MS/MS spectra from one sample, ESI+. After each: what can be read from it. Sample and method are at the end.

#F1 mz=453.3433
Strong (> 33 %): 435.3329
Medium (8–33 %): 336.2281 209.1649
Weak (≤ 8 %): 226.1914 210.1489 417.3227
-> Tentatively O=C1CCCCC(=O)NCCCCCCNC(=O)CCCCC(=O)NCCCCCCN1 (C24H44N4O4, [M+H]+). Class: Lactams. Estimated probability 0.64. It comes off at 3529 s.
Candidates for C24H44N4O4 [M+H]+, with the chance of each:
O=C1CCCCC(=O)NCCCCCCNC(=O)CCCCC(=O)NCCCCCCN1 64%
O=C1CCCCCNC(=O)CCCCCNC(=O)CCCCCNC(=O)CCCCCN1 8%
other 28%
Peaks:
209.1649 C12H21N2O+
226.1914 C12H24N3O+
336.2281 C18H30N3O3+ (loss of C6H15NO)
435.3329 C24H43N4O3+ (loss of H2O)

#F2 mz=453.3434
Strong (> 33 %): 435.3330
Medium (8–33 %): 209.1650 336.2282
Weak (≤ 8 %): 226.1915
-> Tentatively O=C1CCCCC(=O)NCCCCCCNC(=O)CCCCC(=O)NCCCCCCN1 (C24H44N4O4, [M+H]+). Class: Lactams. Estimated probability 0.64. It comes off at 3716 s.
Candidates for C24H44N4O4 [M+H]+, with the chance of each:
O=C1CCCCC(=O)NCCCCCCNC(=O)CCCCC(=O)NCCCCCCN1 64%
O=C1CCCCCNC(=O)CCCCCNC(=O)CCCCCNC(=O)CCCCCN1 8%
other 28%
Peaks:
209.1650 C12H21N2O+
226.1915 C12H24N3O+
336.2282 C18H30N3O3+ (loss of C6H15NO)
435.3330 C24H43N4O3+ (loss of H2O)

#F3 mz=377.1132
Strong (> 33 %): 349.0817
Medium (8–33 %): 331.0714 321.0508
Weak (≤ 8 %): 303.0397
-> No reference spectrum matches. Formula candidates: C21H17N2O5+ (100% of fragment height). Mass differences fit C2H4 to 349.0817, C2H6O to 331.0714, C4H8 to 321.0508. It comes off at 3560 s.

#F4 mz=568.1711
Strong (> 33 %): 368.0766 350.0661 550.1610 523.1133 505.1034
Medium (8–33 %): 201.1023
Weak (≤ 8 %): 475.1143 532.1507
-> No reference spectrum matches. Formula candidates: C31H26N3O8+ (98% of fragment height). Mass differences fit H2O to 550.1610, C2H7N to 523.1133. It comes off at 3540 s.

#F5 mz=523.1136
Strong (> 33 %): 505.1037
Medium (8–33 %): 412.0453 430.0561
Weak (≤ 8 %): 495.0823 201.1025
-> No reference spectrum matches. Formula candidates: C29H19N2O8+ (96% of fragment height). Mass differences fit H2O to 505.1037. It comes off at 3743 s.

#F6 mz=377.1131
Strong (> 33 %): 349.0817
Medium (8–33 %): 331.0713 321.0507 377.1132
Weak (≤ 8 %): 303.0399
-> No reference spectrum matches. Formula candidates: C21H17N2O5+ (100% of fragment height). Mass differences fit C2H4 to 349.0817, C2H6O to 331.0713, C4H8 to 321.0507. It comes off at 3524 s.

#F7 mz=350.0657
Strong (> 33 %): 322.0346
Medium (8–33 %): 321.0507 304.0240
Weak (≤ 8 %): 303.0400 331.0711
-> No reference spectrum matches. No confident formula. Mass differences fit C2H4 to 322.0346, C2H6O to 304.0240. It comes off at 3638 s.

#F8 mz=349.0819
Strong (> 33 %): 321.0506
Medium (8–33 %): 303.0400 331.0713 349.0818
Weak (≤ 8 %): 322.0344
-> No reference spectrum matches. Formula candidates: C19H13N2O5+ (69% of fragment height). If right, neutral C19H12N2O5, [M+H]+. If C19H13N2O5+: peaks explained: 331.0713 C19H11N2O4+, 321.0506 C17H9N2O5+. Mass differences fit H2O to 331.0713, C2H4 to 321.0506, C2H6O to 303.0400. It comes off at 3708 s.

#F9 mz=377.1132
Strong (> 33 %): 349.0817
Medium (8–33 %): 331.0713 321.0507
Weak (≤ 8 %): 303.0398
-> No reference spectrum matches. Formula candidates: C21H17N2O5+ (100% of fragment height). Mass differences fit C2H4 to 349.0817, C2H6O to 331.0713, C4H8 to 321.0507. It comes off at 3622 s.

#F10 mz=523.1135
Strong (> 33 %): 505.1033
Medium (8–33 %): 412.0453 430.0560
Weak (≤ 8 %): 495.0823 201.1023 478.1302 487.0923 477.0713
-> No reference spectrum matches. Formula candidates: C29H19N2O8+ (80% of fragment height); C21H23N4O10S+ (89% of fragment height). If right, neutral C29H18N2O8, [M+H]+. If C29H19N2O8+: fragments: 505.1033 C29H17N2O7+, 495.0823 C27H15N2O8+, 430.0560 C23H12NO8+. Mass differences fit H2O to 505.1033. It comes off at 3683 s.

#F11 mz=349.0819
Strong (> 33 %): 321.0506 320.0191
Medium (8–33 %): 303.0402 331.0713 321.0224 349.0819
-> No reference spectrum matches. No confident formula. Mass differences fit H2O to 331.0713, C2H4 to 321.0506, C2H6O to 303.0402. It comes off at 3521 s.

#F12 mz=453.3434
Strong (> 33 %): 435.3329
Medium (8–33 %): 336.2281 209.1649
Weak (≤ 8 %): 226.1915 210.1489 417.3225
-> Tentatively O=C1CCCCC(=O)NCCCCCCNC(=O)CCCCC(=O)NCCCCCCN1 (C24H44N4O4, [M+H]+). Class: Lactams. Estimated probability 0.64. It comes off at 3653 s.
Candidates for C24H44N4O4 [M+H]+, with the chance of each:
O=C1CCCCC(=O)NCCCCCCNC(=O)CCCCC(=O)NCCCCCCN1 64%
O=C1CCCCCNC(=O)CCCCCNC(=O)CCCCCNC(=O)CCCCCN1 8%
other 28%
Peaks:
209.1649 C12H21N2O+
226.1915 C12H24N3O+
336.2281 C18H30N3O3+ (loss of C6H15NO)
435.3329 C24H43N4O3+ (loss of H2O)

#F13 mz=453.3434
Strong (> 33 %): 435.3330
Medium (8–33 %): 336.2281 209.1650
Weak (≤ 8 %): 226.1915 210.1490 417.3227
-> Tentatively O=C1CCCCC(=O)NCCCCCCNC(=O)CCCCC(=O)NCCCCCCN1 (C24H44N4O4, [M+H]+). Class: Lactams. Estimated probability 0.64. It comes off at 3591 s.
Candidates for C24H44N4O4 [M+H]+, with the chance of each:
O=C1CCCCC(=O)NCCCCCCNC(=O)CCCCC(=O)NCCCCCCN1 64%
O=C1CCCCCNC(=O)CCCCCNC(=O)CCCCCNC(=O)CCCCCN1 8%
other 28%
Peaks:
209.1650 C12H21N2O+
226.1915 C12H24N3O+
336.2281 C18H30N3O3+ (loss of C6H15NO)
435.3330 C24H43N4O3+ (loss of H2O)

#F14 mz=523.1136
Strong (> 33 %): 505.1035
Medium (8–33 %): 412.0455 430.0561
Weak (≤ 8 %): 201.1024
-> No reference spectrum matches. Formula candidates: C29H19N2O8+ (91% of fragment height). Mass differences fit H2O to 505.1035. It comes off at 3618 s.

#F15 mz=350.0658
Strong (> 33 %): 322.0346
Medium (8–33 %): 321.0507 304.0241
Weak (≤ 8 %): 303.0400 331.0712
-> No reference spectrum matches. No confident formula. Mass differences fit C2H4 to 322.0346, C2H6O to 304.0241. It comes off at 3701 s.

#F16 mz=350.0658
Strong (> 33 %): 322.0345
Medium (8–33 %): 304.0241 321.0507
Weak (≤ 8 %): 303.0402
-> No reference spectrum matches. No confident formula. Mass differences fit C2H4 to 322.0345, C2H6O to 304.0241. It comes off at 3514 s.

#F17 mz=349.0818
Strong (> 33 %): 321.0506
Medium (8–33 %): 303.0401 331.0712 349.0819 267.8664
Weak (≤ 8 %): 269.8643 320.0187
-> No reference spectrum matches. Formula candidates: C19H13N2O5+ (65% of fragment height). If right, neutral C19H12N2O5, [M+H]+. If C19H13N2O5+: assigned ions: 331.0712 C19H11N2O4+, 321.0506 C17H9N2O5+. Mass differences fit H2O to 331.0712, C2H4 to 321.0506, C2H6O to 303.0401. It comes off at 3585 s.

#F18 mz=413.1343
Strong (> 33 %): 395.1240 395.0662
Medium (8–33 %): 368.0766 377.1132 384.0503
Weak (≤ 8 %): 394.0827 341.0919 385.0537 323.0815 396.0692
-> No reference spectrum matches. No confident formula. Mass differences fit H2O to 395.1240, 2 H2O to 377.1132, C2H7N to 368.0766. It comes off at 3753 s.

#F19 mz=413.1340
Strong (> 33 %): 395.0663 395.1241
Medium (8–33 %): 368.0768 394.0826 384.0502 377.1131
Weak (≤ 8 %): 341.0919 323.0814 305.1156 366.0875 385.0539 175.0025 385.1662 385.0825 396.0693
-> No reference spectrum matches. No confident formula. Mass differences fit H2O to 395.1241, 2 H2O to 377.1131, C2H7N to 368.0768. It comes off at 3566 s.

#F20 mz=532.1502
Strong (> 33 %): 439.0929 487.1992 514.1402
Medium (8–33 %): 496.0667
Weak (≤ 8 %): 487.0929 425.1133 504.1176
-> Tentative composition C31H22N3O6+. Estimated probability 0.73. It comes off at 3556 s.
Candidates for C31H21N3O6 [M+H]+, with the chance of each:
O=C(O)c1ccccc1C(=O)c1ccc(O)c(N=Nc2c(O)c(C(=O)Nc3ccccc3)cc3ccccc23)c1 14%
other 86%
Peaks:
425.1133 C25H17N2O5+ (loss of C6H5NO)
439.0929 C25H15N2O6+ (loss of C6H7N)
487.0929 C29H15N2O6+ (loss of C2H7N)
514.1402 C31H20N3O5+ (loss of H2O)

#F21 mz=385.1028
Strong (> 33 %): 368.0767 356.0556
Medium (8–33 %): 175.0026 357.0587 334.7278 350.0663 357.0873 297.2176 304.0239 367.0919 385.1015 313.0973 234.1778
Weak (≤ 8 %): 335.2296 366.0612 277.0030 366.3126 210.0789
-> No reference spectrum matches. No confident formula. Mass differences fit NH3 to 368.0767, H2O to 367.0919, H2O + NH3 to 350.0663. It comes off at 3521 s.

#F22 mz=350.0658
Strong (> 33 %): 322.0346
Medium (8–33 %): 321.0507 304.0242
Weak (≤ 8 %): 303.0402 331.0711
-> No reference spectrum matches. No confident formula. Mass differences fit C2H4 to 322.0346, C2H6O to 304.0242. It comes off at 3576 s.

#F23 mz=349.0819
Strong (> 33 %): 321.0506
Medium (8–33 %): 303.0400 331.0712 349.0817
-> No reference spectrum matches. Formula candidates: C19H13N2O5+ (86% of fragment height); C17H15F2N2O2S+ (90% of fragment height). If right, neutral C19H12N2O5, [M+H]+. If C19H13N2O5+: main product ions: 331.0712 C19H11N2O4+, 321.0506 C17H9N2O5+. Mass differences fit H2O to 331.0712, C2H4 to 321.0506, C2H6O to 303.0400. It comes off at 3646 s.

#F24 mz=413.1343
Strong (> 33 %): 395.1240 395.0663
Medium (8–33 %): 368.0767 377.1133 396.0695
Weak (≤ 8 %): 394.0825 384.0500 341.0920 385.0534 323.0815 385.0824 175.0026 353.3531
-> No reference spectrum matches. No confident formula. Mass differences fit H2O to 395.1240, 2 H2O to 377.1133, C2H7N to 368.0767. It comes off at 3691 s.

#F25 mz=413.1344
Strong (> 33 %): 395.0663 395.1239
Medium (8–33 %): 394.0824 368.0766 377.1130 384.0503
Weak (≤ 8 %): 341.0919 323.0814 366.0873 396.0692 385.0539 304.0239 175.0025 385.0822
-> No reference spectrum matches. No confident formula. Mass differences fit H2O to 395.1239, 2 H2O to 377.1130, C2H7N to 368.0766. It comes off at 3628 s.

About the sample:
Source given for the study: environmental samples
Acquired on: LTQ Orbitrap Velos Pro
Run details: time: day 21; microcosm type: biotic; material: stream water; setting: Laurel stream; treatment: DBNPA biocide; health: hydraulic fracturing impacted
Dataset: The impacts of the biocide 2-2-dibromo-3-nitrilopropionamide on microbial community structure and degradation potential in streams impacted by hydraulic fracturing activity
Keywords: DBNPA, small molecule, bromine, stream water, fracking, metabolite
